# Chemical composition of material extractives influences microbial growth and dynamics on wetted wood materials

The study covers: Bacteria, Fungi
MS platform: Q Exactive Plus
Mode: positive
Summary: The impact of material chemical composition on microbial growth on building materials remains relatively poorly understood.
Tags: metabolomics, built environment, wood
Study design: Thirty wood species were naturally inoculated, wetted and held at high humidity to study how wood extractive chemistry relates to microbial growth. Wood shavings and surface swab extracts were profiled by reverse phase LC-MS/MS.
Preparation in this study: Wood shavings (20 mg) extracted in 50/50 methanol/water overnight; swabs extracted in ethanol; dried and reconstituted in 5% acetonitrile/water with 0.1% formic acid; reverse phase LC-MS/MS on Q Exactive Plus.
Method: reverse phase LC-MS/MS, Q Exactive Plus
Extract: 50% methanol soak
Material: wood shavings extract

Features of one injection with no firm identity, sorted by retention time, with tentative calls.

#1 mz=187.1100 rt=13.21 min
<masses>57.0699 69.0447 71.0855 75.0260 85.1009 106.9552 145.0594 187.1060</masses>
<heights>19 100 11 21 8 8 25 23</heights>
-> Fragments with one fitting formula: 85.1009 C6H13+, 71.0855 C5H11+, 57.0699 C4H9+.

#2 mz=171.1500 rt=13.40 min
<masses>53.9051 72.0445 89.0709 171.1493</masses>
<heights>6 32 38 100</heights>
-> Ion C9H19N2O+, likely [M+H]+ of C9H18N2O; structure open. This scan alone may not settle the call. Confidence 0.81.
Structure candidates for C9H18N2O [M+H]+, most likely first: 38% 3-Cyclohexyl-1,1-dimethylurea, CN(C)C(=O)NC1CCCCC1; 62% none of these
Peak formulas, by exact mass: 72.0445 C3H6NO+ (C6H13N lost); 89.0709 C3H9N2O+ (C6H10 lost); 171.1493 C9H19N2O+ precursor

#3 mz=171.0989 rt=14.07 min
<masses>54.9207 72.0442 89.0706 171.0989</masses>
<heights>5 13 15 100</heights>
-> Ion formula probably C7H16NaO3+. This ion alone may not settle the call.

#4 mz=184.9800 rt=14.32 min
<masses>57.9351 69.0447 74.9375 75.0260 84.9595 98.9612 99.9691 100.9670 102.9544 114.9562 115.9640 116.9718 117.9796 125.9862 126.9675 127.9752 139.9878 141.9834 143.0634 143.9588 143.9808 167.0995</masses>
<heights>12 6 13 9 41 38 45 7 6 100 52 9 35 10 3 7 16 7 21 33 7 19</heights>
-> Likely inorganic or metal-containing ion. Confidence 0.65.

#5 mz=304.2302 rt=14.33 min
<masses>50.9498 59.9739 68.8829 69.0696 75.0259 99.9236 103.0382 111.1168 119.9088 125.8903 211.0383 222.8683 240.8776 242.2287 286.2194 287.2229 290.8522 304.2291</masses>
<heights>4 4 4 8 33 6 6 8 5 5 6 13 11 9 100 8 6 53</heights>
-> Mass differences fit H2O to 286.2194. Fragments with one fitting formula: 111.1168 C8H15+, 103.0382 C4H7O3+, 69.0696 C5H9+. Tentative formulas, best first: C16H34NO2S+ (score 0.30, explains 39%).

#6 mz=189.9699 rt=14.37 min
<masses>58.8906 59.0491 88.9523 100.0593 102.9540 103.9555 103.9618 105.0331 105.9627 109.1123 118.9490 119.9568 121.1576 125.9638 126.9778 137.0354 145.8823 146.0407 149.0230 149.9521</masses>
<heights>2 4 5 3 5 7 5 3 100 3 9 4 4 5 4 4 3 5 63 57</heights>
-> Likely inorganic or metal-containing ion. Confidence 0.65.

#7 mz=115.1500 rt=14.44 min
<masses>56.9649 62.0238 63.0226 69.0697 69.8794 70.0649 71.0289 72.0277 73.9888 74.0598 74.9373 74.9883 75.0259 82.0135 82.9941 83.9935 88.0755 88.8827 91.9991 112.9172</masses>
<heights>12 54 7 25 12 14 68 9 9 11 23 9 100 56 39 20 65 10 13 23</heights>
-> No confident match or formula.

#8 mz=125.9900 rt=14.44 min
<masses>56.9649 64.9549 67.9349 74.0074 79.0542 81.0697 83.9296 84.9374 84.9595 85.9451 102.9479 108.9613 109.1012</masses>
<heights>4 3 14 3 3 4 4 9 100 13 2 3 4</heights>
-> Likely inorganic or metal-containing ion. Confidence 0.80.
